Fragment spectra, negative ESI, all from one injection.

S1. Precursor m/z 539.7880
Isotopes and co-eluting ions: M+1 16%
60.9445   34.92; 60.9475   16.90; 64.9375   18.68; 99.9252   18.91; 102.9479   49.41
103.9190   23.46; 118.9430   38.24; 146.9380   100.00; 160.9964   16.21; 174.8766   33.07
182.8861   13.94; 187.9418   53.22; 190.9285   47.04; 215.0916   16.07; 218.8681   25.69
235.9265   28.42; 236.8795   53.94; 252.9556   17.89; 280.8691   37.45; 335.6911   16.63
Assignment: Likely inorganic or metal-containing ion. Eluted at 16.3 min.

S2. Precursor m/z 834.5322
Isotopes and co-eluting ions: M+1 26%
78.9580   28.76; 152.9956   38.23 C3H6O5P-; 218.1250   88.57; 273.0034   13.37 C6H10O10P-; 283.2656   100.00 C18H35O2-
Assignment: Ion C46H77NO10P-, likely [M-H]- of C46H78NO10P; structure open. Likely class: Glycerophospholipids. This scan alone may not settle the call. Eluted at 15.9 min.

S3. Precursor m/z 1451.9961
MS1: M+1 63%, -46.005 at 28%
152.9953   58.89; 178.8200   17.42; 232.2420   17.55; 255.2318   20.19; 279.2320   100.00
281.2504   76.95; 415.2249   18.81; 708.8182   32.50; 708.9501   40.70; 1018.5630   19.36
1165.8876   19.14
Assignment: Best ion formula, uncertain: C81H145O17P2-. This scan alone may not settle the call. Eluted at 15.9 min.

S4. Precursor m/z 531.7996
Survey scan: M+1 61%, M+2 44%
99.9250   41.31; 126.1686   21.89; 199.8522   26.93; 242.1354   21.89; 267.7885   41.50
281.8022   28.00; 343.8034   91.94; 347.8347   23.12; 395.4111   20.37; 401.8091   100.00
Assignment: Likely inorganic or metal-containing ion. Eluted at 16.3 min.

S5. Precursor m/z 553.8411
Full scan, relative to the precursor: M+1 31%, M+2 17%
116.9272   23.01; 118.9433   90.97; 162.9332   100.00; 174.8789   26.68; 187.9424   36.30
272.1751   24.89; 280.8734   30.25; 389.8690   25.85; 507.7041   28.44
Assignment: Likely inorganic or metal-containing ion. Eluted at 17.0 min.

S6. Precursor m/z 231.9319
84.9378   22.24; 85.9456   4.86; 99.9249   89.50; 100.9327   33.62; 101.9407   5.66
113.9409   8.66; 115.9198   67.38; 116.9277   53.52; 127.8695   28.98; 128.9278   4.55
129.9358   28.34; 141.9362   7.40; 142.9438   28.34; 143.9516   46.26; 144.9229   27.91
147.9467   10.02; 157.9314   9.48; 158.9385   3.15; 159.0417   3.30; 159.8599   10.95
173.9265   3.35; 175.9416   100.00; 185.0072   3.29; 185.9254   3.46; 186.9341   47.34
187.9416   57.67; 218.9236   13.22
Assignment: Likely inorganic or metal-containing ion. Eluted at 16.9 min.

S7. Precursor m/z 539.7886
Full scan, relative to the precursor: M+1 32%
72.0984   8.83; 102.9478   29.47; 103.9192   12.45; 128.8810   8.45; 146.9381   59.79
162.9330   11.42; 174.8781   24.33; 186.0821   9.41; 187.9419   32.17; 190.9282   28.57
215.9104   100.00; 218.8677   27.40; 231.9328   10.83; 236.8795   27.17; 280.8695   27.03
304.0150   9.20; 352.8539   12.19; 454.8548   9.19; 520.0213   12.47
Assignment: Likely inorganic or metal-containing ion. Eluted at 17.1 min.

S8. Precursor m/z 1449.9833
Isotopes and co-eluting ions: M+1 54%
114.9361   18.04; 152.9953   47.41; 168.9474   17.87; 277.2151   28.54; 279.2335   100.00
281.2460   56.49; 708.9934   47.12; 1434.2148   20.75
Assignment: Ion C81H143O17P2-, likely [M-H]- of C81H144O17P2; structure open. Eluted at 15.9 min.

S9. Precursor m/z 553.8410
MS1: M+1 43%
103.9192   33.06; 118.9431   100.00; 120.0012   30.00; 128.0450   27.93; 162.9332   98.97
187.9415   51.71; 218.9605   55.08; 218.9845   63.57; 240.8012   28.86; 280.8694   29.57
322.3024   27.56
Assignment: Likely inorganic or metal-containing ion. Eluted at 16.0 min.

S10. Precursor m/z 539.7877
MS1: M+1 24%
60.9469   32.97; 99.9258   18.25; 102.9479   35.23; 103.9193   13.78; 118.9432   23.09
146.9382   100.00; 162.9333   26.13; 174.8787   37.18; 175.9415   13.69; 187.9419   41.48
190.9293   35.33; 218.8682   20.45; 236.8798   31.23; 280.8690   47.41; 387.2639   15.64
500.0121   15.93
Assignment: Likely inorganic or metal-containing ion. Eluted at 16.0 min.

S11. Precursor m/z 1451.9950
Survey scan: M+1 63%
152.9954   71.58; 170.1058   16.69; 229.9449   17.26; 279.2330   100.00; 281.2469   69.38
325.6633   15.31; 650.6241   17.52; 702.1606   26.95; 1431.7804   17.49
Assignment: Best ion formula, uncertain: C81H145O17P2-. Eluted at 16.1 min.

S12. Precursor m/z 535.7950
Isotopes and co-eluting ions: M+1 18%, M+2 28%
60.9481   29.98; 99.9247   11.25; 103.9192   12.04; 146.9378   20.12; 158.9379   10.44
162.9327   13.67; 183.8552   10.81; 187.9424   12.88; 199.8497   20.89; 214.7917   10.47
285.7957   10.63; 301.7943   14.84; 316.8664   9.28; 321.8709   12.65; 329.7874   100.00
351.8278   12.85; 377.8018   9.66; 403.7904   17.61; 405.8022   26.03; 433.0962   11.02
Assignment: Likely inorganic or metal-containing ion. Eluted at 16.2 min.

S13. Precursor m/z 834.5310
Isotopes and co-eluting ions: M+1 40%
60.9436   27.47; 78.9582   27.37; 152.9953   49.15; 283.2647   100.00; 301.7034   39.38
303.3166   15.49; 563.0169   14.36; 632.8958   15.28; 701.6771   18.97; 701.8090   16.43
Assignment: Best ion formula, uncertain: C46H77NO10P-. Eluted at 16.6 min.

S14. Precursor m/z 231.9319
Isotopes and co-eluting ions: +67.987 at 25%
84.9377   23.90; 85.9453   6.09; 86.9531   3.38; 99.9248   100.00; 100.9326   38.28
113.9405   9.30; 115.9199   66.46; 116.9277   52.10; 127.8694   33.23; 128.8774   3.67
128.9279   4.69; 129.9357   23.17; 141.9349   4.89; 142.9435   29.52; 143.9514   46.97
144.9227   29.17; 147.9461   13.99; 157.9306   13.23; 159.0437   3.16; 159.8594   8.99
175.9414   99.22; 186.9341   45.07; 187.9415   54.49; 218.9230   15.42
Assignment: Likely inorganic or metal-containing ion. Eluted at 17.0 min.

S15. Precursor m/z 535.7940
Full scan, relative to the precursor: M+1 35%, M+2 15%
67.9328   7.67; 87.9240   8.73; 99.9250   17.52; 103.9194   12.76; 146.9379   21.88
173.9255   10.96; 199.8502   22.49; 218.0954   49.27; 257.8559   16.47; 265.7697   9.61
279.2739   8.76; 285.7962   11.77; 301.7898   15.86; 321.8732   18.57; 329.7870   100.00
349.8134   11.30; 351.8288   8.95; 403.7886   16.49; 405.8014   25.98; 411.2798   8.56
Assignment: Likely inorganic or metal-containing ion. Eluted at 16.6 min.

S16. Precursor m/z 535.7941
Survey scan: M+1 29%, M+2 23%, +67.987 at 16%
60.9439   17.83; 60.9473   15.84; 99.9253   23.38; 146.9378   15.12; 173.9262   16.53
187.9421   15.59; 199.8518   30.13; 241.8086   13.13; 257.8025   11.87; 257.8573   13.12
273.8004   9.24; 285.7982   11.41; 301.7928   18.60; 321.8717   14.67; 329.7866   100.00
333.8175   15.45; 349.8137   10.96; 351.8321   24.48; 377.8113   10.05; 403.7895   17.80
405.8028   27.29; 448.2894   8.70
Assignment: Likely inorganic or metal-containing ion. Eluted at 16.9 min.

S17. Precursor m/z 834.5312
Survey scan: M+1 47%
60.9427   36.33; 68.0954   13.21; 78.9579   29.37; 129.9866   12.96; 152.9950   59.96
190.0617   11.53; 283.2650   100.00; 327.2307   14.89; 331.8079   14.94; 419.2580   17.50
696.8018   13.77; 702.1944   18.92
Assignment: Best ion formula, uncertain: C46H77NO10P-. Eluted at 16.2 min.

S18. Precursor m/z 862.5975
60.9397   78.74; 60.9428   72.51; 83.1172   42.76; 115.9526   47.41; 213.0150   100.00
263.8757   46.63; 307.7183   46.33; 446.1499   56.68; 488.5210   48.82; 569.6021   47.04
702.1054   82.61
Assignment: Best ion formula, uncertain: C49H85NO9P-. The spectrum may be mixed. Eluted at 17.0 min.

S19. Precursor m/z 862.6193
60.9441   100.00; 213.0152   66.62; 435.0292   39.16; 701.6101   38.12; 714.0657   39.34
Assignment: Best ion formula, uncertain: C46H89NO11P-. Eluted at 17.0 min.

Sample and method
Organism or sample type: Danio rerio
Mass spectrometer: Thermo Q Exactive HF-X Orbitrap
Material: muscle
Time: 4 weeks
Genotype: tango2 mutant
Method: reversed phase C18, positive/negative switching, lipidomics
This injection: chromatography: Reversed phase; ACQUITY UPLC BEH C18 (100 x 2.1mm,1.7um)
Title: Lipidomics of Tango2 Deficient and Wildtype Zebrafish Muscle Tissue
